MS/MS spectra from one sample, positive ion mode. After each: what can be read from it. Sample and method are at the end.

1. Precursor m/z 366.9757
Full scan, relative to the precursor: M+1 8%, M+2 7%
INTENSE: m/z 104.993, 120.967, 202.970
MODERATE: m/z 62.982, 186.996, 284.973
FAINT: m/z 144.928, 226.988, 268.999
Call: Likely salt cluster ion: C6H12O10PNa4+. (p = 0.93). Eluted at 436 s. CE 35.

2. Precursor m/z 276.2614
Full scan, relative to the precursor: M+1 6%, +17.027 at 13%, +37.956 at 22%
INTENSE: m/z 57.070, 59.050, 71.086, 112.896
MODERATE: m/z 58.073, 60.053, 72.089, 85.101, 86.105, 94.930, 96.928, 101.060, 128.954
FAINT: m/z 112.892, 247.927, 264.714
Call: Ion C16H35O3+, likely [M+H]+ of C16H34O3; structure open. What was isolated is the M+1 isotope of that ion. (p = 0.92). Eluted at 434 s. CE 35.

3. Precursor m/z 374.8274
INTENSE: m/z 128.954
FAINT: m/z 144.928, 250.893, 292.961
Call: Reads as inorganic or metal-containing ion. (p = 0.80) The spectrum may be mixed. Eluted at 433 s. CE 35.

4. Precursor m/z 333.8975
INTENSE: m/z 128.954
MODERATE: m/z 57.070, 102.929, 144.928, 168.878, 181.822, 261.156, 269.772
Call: Reads as inorganic or metal-containing ion. (p = 0.65) The spectrum may be mixed. Eluted at 433 s. CE 35.

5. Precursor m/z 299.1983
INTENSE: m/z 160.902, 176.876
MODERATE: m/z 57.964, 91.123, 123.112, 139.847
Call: Tentative composition C15H32KO3+. Another ion of the same compound would help confirm this. Some main peaks are unassigned, so the spectrum may be mixed. The spectrum may be mixed. Eluted at 433 s. CE 35.

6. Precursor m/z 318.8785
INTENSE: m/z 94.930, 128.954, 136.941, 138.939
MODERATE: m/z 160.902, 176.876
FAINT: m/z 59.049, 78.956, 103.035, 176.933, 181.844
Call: Reads as inorganic or metal-containing ion. (p = 0.80) The spectrum may be mixed. Eluted at 433 s. CE 35.

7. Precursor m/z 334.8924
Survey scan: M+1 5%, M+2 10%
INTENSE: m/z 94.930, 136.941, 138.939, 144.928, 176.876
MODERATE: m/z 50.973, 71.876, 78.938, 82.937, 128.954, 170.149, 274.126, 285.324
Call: Reads as inorganic or metal-containing ion. A better scan would help confirm this. (p = 0.78). Eluted at 433 s. CE 35.

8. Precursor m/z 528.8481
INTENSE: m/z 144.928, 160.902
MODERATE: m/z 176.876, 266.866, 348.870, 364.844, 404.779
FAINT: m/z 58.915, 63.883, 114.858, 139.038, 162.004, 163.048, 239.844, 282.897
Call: Reads as inorganic or metal-containing ion. (p = 0.80) The spectrum may be mixed. Eluted at 433 s. CE 35.

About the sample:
Species: Vibrio cholerae
Instrument: Thermo Fusion Orbitrap
Method: hilic pos
Strain: N16961 background
Material: bacterial cells
This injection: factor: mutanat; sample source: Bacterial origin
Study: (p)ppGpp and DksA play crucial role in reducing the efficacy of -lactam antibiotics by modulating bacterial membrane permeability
